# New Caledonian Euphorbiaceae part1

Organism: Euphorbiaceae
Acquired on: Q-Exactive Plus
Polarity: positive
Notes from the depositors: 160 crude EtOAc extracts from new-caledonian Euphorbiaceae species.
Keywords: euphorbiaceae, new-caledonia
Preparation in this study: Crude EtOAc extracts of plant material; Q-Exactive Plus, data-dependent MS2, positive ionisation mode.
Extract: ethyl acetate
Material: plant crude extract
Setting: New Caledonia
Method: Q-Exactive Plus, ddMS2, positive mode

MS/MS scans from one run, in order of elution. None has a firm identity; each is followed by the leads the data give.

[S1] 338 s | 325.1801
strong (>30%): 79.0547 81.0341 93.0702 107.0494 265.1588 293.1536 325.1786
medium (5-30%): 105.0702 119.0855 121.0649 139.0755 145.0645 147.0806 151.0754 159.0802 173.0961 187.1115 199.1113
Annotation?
Low-mass fragments fit 159.0802 C11H11O+, 145.0645 C10H9O+, 139.0755 C8H11O2+, 121.0649 C8H9O+, 119.0855 C9H11+, 107.0494 C7H7O+, 105.0702 C8H9+, 93.0702 C7H9+, 79.0547 C6H7+.

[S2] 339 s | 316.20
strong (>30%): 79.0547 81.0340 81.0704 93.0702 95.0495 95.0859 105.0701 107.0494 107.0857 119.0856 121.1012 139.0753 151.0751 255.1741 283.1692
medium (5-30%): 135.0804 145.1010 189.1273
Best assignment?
Ion formula probably C20H27O3+. What was isolated is the M+1 isotope of that ion. Confidence 0.51.

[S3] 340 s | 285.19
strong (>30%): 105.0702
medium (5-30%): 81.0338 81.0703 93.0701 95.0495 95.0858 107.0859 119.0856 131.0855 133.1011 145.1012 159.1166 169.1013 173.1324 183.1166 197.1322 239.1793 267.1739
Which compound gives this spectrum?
Low-mass fragments fit 107.0859 C8H11+, 95.0858 C7H11+, 95.0495 C6H7O+, 93.0701 C7H9+, 81.0703 C6H9+, 81.0338 C5H5O+.

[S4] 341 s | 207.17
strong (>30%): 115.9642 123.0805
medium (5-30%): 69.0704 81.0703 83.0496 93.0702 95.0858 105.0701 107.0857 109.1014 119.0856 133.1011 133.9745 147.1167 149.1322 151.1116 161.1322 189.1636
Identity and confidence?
No annotation.

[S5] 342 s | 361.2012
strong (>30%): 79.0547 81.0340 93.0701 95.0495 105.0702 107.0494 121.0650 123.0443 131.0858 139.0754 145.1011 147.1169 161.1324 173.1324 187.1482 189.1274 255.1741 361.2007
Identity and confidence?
Low-mass fragments fit 173.1324 C13H17+, 161.1324 C12H17+, 123.0443 C7H7O2+, 121.0650 C8H9O+, 107.0494 C7H7O+, 105.0702 C8H9+, 95.0495 C6H7O+, 93.0701 C7H9+, 81.0340 C5H5O+, 79.0547 C6H7+.

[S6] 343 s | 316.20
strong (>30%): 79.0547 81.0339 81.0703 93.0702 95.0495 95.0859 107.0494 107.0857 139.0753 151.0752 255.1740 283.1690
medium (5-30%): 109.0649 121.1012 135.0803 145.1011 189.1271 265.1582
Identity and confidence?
Ion formula probably C20H27O3+. What was isolated is the M+1 isotope of that ion. Confidence 0.77.

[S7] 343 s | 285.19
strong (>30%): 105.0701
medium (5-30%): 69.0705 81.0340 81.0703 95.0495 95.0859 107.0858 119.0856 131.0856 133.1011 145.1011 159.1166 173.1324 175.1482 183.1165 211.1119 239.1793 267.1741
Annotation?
Low-mass fragments fit 107.0858 C8H11+, 95.0859 C7H11+, 95.0495 C6H7O+, 81.0703 C6H9+, 81.0340 C5H5O+, 69.0705 C5H9+.

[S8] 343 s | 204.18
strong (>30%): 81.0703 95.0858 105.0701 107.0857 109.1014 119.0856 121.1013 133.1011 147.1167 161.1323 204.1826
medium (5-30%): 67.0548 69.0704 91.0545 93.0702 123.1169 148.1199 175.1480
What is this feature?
No annotation.

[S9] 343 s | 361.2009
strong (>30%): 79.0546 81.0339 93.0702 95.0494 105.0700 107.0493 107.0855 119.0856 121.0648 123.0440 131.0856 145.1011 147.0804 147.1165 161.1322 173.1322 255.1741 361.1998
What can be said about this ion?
Low-mass fragments fit 173.1322 C13H17+, 161.1322 C12H17+, 123.0440 C7H7O2+, 121.0648 C8H9O+, 119.0856 C9H11+, 107.0855 C8H11+, 107.0493 C7H7O+, 105.0700 C8H9+, 95.0494 C6H7O+, 93.0702 C7H9+, 81.0339 C5H5O+, 79.0546 C6H7+.

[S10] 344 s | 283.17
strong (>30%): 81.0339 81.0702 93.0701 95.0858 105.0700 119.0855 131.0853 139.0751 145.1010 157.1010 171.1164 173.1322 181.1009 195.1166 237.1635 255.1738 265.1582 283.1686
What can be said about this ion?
Low-mass fragments fit 173.1322 C13H17+, 157.1010 C12H13+, 119.0855 C9H11+, 105.0700 C8H9+, 95.0858 C7H11+, 93.0701 C7H9+, 81.0702 C6H9+, 81.0339 C5H5O+.

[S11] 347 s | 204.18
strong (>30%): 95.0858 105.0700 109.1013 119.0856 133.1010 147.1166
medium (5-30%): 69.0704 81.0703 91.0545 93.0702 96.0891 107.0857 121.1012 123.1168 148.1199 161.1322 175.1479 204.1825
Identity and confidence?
Not annotated.

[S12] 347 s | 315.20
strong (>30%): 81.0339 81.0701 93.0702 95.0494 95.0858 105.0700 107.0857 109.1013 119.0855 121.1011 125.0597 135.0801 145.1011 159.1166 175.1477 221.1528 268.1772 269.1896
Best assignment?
Low-mass fragments fit 125.0597 C7H9O2+, 109.1013 C8H13+, 107.0857 C8H11+, 105.0700 C8H9+, 95.0858 C7H11+, 95.0494 C6H7O+, 93.0702 C7H9+, 81.0701 C6H9+, 81.0339 C5H5O+.

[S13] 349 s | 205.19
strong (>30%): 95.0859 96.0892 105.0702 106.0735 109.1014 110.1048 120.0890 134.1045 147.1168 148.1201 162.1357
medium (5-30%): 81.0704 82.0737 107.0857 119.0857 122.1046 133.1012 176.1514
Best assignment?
Not annotated.

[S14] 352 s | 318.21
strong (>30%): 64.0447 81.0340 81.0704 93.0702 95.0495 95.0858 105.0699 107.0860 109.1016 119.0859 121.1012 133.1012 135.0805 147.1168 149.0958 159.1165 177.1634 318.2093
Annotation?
Low-mass fragments fit 109.1016 C8H13+, 107.0860 C8H11+, 105.0699 C8H9+, 95.0858 C7H11+, 95.0495 C6H7O+, 93.0702 C7H9+, 81.0704 C6H9+, 81.0340 C5H5O+.

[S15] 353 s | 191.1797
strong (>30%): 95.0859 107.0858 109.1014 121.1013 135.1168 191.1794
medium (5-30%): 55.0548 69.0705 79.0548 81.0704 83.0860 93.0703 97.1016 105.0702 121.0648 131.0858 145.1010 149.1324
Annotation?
Low-mass fragments fit 149.1324 C11H17+, 109.1014 C8H13+, 107.0858 C8H11+, 105.0702 C8H9+, 97.1016 C7H13+, 95.0859 C7H11+, 93.0703 C7H9+, 83.0860 C6H11+, 81.0704 C6H9+, 79.0548 C6H7+.

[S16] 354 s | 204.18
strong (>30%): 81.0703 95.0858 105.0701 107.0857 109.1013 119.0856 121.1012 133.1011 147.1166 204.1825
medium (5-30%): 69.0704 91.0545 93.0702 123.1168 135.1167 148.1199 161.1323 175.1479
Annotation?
Not annotated.

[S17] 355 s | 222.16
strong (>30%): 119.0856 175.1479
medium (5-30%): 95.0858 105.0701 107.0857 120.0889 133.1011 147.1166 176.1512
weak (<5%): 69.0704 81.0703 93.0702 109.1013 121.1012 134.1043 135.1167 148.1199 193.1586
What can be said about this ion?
Low-mass fragments fit 119.0856 C9H11+, 107.0857 C8H11+, 105.0701 C8H9+, 95.0858 C7H11+.

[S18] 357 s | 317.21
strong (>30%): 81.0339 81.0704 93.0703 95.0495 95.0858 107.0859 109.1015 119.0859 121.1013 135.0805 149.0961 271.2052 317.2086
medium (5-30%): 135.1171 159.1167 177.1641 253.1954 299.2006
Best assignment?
Low-mass fragments fit 149.0961 C10H13O+, 135.0805 C9H11O+, 119.0859 C9H11+, 109.1015 C8H13+, 107.0859 C8H11+, 95.0858 C7H11+, 95.0495 C6H7O+, 93.0703 C7H9+, 81.0704 C6H9+, 81.0339 C5H5O+.

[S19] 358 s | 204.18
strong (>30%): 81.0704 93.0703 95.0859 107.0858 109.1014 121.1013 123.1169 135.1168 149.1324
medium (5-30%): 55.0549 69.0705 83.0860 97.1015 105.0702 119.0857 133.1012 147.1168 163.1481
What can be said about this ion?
No confident match or formula.

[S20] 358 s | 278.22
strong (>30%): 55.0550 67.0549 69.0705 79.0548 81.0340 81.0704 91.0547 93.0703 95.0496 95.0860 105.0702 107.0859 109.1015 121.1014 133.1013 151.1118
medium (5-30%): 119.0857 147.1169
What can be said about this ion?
Ion formula probably C18H29O2+. What was isolated is the M+1 isotope of that ion. Confidence 0.77.

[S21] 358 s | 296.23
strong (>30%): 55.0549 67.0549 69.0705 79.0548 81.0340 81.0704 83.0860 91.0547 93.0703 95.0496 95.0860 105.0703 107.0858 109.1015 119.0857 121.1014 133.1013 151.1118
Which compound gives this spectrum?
A weak lead: FA 18:3;O, C18H30O3, [M+H]+. What was isolated is the M+1 isotope of that ion. Confidence 0.52.

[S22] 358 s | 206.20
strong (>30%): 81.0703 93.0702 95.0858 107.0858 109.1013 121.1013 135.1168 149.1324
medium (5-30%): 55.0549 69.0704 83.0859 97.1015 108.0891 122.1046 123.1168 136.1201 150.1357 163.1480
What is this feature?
Not annotated.

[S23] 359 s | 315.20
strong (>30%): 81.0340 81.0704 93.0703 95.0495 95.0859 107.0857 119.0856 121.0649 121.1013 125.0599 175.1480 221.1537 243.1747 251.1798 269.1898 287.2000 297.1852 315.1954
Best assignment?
Low-mass fragments fit 125.0599 C7H9O2+, 107.0857 C8H11+, 95.0859 C7H11+, 95.0495 C6H7O+, 93.0703 C7H9+, 81.0704 C6H9+, 81.0340 C5H5O+.

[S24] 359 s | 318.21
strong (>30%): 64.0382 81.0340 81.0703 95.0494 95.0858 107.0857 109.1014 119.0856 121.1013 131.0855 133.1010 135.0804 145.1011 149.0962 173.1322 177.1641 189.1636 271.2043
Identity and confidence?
Low-mass fragments fit 109.1014 C8H13+, 107.0857 C8H11+, 95.0858 C7H11+, 95.0494 C6H7O+, 81.0703 C6H9+, 81.0340 C5H5O+.

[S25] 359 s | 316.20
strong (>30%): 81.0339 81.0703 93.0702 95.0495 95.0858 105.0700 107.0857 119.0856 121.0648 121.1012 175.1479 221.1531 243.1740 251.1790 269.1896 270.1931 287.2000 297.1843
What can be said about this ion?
Low-mass fragments fit 121.0648 C8H9O+, 119.0856 C9H11+, 107.0857 C8H11+, 105.0700 C8H9+, 95.0858 C7H11+, 95.0495 C6H7O+, 93.0702 C7H9+, 81.0703 C6H9+, 81.0339 C5H5O+.
